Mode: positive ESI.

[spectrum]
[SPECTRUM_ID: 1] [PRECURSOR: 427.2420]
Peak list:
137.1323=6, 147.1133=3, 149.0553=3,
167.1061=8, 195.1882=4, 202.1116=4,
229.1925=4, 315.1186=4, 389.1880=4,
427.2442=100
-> Best ion formula, uncertain: C24H36NaO5+. A better scan would help confirm this. Observed at 540 s.

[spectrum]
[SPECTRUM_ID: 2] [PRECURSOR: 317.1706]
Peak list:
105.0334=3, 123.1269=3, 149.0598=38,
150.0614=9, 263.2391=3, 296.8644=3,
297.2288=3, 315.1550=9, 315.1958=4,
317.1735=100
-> Best ion formula, uncertain: C17H26NaO4+. This ion alone may not settle the call. Observed at 396 s.
Peak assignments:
  105.0334: C7H5O+
  149.0598: C9H9O2+
  317.1735: C17H26NaO4+ precursor

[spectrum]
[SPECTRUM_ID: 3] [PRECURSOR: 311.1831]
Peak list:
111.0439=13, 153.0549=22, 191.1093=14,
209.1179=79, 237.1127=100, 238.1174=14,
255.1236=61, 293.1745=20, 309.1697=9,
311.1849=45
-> Best ion formula, uncertain: C17H27O5+. Observed at 376 s.
Peak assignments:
  111.0439: C6H7O2+
  153.0549: C8H9O3+
  209.1179: C12H17O3+
  237.1127: C13H17O4+
  255.1236: C13H19O5+
  293.1745: C17H25O4+
  311.1849: C17H27O5+ precursor

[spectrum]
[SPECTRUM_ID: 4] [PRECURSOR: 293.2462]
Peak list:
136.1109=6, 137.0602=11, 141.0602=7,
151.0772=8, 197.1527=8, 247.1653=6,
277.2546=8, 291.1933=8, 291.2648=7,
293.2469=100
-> Best ion formula, uncertain: C19H33O2+. A better scan would help confirm this. Observed at 563 s.

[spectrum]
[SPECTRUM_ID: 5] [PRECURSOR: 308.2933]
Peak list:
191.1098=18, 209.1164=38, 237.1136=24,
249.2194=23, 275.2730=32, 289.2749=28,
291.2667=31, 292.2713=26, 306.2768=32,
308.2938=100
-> Losses from the precursor: NH3 to 291.2667, C3H9N to 249.2194. Observed at 532 s.

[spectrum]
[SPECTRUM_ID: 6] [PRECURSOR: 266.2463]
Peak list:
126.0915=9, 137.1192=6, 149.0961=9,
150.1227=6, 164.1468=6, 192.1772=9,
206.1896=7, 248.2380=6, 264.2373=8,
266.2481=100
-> Best ion formula, uncertain: C17H32NO+. A better scan would help confirm this. Observed at 439 s.

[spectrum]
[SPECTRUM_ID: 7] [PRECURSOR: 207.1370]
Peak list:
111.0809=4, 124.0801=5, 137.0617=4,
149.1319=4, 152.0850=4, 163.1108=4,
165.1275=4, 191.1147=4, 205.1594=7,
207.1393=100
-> Best ion formula, uncertain: C13H19O2+. Observed at 402 s.

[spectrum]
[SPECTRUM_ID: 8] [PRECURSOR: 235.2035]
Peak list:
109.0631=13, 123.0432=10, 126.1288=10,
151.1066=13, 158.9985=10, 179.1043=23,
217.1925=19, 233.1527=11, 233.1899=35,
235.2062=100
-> Best ion formula, uncertain: C16H27O+. A better scan would help confirm this. Observed at 502 s.

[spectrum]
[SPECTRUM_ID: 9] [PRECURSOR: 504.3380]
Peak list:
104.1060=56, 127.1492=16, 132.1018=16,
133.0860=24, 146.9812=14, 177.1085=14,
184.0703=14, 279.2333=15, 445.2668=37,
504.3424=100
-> Losses from the precursor: C3H9N to 445.2668. Fragments with one fitting formula: 127.1492 C9H19+, 104.1060 C5H14NO+. Often a marker: 104.1060 (choline); isomers are possible. Observed at 469 s.

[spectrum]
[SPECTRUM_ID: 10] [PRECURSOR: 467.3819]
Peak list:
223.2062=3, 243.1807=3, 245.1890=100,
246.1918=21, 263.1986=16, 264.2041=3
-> Best ion formula, uncertain: C30H52NaO2+. Observed at 504 s.
Peak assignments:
  263.1986: C15H28NaO2+

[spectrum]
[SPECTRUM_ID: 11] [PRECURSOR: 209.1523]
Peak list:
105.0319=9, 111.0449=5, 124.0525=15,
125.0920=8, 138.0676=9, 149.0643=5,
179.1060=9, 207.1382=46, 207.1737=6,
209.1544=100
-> Ion formula C13H21O2+; adduct and structure open. A better scan would help confirm this. Observed at 405 s.

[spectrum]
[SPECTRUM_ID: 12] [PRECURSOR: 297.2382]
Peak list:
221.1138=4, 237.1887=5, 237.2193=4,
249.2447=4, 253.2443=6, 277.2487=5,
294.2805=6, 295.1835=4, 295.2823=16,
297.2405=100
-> Losses from the precursor: C2H4O2 to 237.2193. Observed at 500 s.

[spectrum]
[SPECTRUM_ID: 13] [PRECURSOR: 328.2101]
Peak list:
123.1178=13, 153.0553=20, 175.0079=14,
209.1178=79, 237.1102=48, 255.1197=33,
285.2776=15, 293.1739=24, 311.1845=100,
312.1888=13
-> Best ion formula, uncertain: C17H30NO5+. This ion alone may not settle the call. Observed at 378 s.
Peak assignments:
  123.1178: C9H15+
  153.0553: C8H9O3+
  209.1178: C12H17O3+
  293.1739: C17H25O4+
  311.1845: C17H27O5+

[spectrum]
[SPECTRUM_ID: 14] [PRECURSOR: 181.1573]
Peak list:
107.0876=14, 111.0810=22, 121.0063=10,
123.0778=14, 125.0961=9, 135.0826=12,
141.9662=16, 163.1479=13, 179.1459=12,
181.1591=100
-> Ion formula C12H21O+; adduct and structure open. A better scan would help confirm this. Observed at 425 s.

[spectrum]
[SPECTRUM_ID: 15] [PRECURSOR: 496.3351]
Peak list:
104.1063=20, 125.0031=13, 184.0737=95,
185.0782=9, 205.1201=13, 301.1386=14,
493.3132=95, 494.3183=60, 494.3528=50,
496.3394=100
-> Best ion formula, uncertain: C24H51NO7P+. A better scan would help confirm this. Observed at 459 s.

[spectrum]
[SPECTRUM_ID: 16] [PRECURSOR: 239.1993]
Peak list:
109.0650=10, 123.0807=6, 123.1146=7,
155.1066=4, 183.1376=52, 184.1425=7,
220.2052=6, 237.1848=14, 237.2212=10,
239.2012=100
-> Best ion formula, uncertain: C15H27O2+. Observed at 500 s.
Peak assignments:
  109.0650: C7H9O+
  123.0807: C8H11O+
  155.1066: C9H15O2+
  183.1376: C11H19O2+
  239.2012: C15H27O2+ precursor

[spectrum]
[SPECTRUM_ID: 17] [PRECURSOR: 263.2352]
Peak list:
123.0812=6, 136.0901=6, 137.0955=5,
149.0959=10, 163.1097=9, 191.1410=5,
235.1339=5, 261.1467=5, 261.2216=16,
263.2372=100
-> Best ion formula, uncertain: C18H31O+. A better scan would help confirm this. Observed at 386 s.

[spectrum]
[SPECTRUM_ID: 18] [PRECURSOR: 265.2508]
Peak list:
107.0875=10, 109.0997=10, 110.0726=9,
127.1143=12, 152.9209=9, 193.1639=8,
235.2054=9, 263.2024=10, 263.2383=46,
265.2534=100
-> Best ion formula, uncertain: C18H33O+. A better scan would help confirm this. Observed at 570 s.

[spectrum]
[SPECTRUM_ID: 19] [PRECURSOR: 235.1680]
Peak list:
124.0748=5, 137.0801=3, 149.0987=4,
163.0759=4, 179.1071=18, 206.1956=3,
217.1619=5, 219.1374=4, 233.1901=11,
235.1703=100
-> Best ion formula, uncertain: C15H23O2+. Observed at 420 s.

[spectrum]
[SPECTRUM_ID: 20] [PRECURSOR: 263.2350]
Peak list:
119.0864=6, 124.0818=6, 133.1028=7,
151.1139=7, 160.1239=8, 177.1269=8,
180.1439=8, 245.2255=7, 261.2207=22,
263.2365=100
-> Ion formula C18H31O+; adduct and structure open. A better scan would help confirm this. Observed at 553 s.

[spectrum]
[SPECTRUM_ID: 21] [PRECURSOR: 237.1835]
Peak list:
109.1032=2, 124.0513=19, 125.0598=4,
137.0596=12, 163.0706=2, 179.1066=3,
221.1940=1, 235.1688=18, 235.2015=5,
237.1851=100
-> C15H25O2+; most likely C15H24O2 as [M+H]+. No structure assigned. Observed at 468 s.
Possible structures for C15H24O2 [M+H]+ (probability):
  CCCCCCCCCc1cc(=O)cc(C)o1 (in silico) (5%)
  4-methyl-6-nonylpyran-2-one, CCCCCCCCCc1cc(C)cc(=O)o1 (5%)
  something else (90%)
Peak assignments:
  125.0598: C7H9O2+
  137.0596: C8H9O2+
  179.1066: C11H15O2+
  237.1851: C15H25O2+ precursor

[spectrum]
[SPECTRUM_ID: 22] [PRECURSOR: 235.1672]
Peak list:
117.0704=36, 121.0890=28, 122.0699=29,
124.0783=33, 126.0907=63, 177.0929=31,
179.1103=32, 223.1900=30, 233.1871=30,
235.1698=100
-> No confident match or formula. Observed at 397 s.

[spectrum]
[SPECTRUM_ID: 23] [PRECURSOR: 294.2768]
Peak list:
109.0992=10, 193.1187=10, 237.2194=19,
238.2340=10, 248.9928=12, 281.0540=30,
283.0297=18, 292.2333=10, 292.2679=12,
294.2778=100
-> Best ion formula, uncertain: C19H36NO+. A better scan would help confirm this. Observed at 530 s.

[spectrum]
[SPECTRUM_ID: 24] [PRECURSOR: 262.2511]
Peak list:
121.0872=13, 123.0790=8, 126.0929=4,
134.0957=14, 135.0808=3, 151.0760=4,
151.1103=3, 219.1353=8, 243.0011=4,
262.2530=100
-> Best ion formula, uncertain: C18H32N+. A better scan would help confirm this. Observed at 414 s.

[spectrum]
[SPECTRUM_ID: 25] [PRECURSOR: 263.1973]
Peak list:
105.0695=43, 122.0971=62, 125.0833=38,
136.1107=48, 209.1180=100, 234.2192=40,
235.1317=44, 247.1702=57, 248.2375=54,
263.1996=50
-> No annotation. Observed at 450 s.

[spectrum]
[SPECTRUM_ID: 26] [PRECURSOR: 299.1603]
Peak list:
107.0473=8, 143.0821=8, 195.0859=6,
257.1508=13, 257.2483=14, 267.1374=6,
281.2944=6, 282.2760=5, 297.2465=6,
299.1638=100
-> Losses from the precursor: C2H2O to 257.1508. Observed at 456 s.

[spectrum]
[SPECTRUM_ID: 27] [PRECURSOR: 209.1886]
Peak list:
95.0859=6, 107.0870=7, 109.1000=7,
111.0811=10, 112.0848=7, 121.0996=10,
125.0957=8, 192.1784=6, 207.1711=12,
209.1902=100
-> Best ion formula, uncertain: C14H25O+. A better scan would help confirm this. Observed at 507 s.

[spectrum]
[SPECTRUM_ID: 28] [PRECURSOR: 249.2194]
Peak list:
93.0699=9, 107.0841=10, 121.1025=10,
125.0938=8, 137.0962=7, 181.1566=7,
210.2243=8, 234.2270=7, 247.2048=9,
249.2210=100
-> Best ion formula, uncertain: C17H29O+. A better scan would help confirm this. Observed at 540 s.

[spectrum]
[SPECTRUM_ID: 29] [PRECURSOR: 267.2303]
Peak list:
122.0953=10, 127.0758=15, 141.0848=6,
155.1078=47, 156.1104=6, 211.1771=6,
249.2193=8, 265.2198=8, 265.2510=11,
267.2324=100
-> Best ion formula, uncertain: C17H31O2+. A better scan would help confirm this. Observed at 554 s.

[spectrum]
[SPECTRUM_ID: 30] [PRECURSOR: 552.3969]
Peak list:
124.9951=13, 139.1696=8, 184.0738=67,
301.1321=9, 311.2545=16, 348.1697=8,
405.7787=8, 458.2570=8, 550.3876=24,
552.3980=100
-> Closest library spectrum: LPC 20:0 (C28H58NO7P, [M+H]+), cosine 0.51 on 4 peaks; too weak to name it. Observed at 513 s.

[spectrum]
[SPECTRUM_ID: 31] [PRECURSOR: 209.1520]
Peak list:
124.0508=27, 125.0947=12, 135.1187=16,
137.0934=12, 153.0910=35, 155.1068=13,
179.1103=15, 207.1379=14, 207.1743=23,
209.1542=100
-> Best ion formula, uncertain: C13H21O2+. A better scan would help confirm this. Observed at 430 s.

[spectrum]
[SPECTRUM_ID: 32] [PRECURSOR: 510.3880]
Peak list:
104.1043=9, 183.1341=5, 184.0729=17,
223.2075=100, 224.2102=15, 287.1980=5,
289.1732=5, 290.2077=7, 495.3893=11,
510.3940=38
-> C26H57NO6P+; most likely C26H56NO6P as [M+H]+. No structure assigned. A better scan would help confirm this. Observed at 503 s.
Peak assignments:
  184.0729: C5H15NO4P+
  223.2075: C15H27O+
  510.3940: C26H57NO6P+ precursor

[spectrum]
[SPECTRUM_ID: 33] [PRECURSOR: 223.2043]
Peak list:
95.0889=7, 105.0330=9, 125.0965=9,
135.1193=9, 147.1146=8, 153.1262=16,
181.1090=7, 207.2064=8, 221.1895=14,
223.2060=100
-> Best ion formula, uncertain: C15H27O+. Observed at 554 s.

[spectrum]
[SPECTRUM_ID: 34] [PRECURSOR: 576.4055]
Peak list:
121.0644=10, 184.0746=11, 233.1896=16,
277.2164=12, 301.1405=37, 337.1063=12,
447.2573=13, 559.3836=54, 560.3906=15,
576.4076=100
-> Best ion formula, uncertain: C30H58NO9+. The call may need more than this one scan. Observed at 461 s.
Peak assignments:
  121.0644: C8H9O+
  184.0746: C12H10NO+
  233.1896: C16H25O+
  277.2164: C18H29O2+
  447.2573: C22H39O9+
  559.3836: C30H55O9+
  576.4076: C30H58NO9+ precursor

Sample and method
Organism or sample type: Tunicata
MS platform: Bruker Maxis qTOF
Study design: Extracts of South African tunicates were profiled by LC-MS/MS for molecular networking. The runs are individual collected specimens with no designed comparison.
Preparation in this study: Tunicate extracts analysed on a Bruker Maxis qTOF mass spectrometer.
Sample: setting: South Africa marine collection; material: tunicate extract; method: Bruker Maxis qTOF
Study: South African Tunicate Collection
MassIVE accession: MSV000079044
